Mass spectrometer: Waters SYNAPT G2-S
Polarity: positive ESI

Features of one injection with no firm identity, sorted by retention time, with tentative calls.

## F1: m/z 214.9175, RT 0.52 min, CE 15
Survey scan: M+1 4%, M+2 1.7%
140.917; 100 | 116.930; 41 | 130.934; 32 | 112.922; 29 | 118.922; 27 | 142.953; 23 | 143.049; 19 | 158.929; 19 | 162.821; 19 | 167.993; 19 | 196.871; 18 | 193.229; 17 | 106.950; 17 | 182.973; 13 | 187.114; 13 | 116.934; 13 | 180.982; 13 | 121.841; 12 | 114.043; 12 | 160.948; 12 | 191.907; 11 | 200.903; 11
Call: Likely inorganic or metal-containing ion. A better scan would help confirm this. (p = 0.78)

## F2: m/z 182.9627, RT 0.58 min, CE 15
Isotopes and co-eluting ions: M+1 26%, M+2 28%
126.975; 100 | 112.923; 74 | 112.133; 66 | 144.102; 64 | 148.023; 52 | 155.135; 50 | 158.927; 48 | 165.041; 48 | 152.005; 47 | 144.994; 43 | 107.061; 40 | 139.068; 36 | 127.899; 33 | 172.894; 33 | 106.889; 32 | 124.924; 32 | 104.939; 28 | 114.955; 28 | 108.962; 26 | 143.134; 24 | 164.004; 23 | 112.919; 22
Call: Neutral losses: C2H2O3 to 108.962.

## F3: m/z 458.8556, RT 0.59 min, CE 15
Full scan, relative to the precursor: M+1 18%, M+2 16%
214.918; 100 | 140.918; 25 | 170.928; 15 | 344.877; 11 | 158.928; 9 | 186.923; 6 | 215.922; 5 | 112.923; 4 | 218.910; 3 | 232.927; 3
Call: Likely inorganic or metal-containing ion. (p = 0.80)

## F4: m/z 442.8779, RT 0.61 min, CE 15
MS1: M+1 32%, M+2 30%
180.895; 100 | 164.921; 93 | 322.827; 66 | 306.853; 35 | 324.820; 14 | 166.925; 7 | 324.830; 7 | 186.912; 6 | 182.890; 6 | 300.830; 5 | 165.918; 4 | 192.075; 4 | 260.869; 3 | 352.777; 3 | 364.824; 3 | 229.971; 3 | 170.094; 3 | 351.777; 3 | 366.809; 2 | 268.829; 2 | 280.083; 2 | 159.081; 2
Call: Likely inorganic or metal-containing ion. (p = 0.80)

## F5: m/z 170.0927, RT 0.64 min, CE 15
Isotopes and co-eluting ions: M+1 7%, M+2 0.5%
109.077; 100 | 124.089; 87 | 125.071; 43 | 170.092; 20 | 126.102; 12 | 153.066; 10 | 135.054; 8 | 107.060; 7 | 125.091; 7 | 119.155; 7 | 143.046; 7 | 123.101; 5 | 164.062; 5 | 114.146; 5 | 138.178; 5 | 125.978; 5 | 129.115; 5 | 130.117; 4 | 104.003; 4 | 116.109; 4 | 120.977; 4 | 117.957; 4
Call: Ion C7H12N3O2+, likely [M+H]+ of C7H11N3O2; structure open. A better scan would help confirm this. (p = 0.83).
Annotated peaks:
- 170.092: C7H12N3O2+ (precursor)
- 153.066: C7H9N2O2+ (loss of NH3)
- 135.054: C7H7N2O+ (loss of H2O + NH3)
- 126.102: C6H12N3+ (loss of CO2)
- 125.071: C6H9N2O+ (loss of CH3NO)
- 109.077: C6H9N2+ (loss of CH3NO2)
- 107.060: C6H7N2+ (loss of CH5NO2)
Structure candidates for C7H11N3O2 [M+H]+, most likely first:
- 1-Methyl-L-histidine, Cn1cnc(CC(N)C(=O)O)c1 0.21
- 3-methylhistidine, Cn1cncc1CC(N)C(=O)O 0.03
- not listed 0.76

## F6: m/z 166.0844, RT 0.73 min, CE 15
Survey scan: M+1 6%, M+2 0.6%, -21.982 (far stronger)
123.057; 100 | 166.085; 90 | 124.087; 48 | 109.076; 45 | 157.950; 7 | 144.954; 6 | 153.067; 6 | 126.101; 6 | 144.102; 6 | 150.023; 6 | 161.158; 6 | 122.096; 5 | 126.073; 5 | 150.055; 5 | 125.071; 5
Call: Ion formula probably C7H13NNaO2+. A better scan would help confirm this.

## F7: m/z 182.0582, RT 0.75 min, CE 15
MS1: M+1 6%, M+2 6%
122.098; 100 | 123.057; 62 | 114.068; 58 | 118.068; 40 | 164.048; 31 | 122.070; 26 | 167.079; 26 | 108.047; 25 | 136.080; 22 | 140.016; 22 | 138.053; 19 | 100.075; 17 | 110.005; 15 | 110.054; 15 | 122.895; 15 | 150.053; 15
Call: Composition C7H13KNO2+; not identified further. This ion alone may not settle the call. Much of the strong signal is not assigned to this ion.

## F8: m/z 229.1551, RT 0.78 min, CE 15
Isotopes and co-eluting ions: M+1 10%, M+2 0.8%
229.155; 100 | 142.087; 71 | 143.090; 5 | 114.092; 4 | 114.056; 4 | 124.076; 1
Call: Tentatively Tmap, CC(C(=O)N1CCCC1C(=O)[O-])[N+](C)(C)C (C11H21N2O3, [M]+). (p = 0.69).
Annotated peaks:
- 229.155: C11H21N2O3+ (precursor)
- 142.087: C7H12NO2+ (loss of C4H9NO)
- 114.092: C6H12NO+
- 114.056: C5H8NO2+
Structure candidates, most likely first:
- Tmap, CC(C(=O)N1CCCC1C(=O)[O-])[N+](C)(C)C as [M]+ 0.69
- C[N+](C)(C)CCC(=O)N1CCCC1C(=O)O as [M]+ (in silico) 0.03
- not listed 0.28
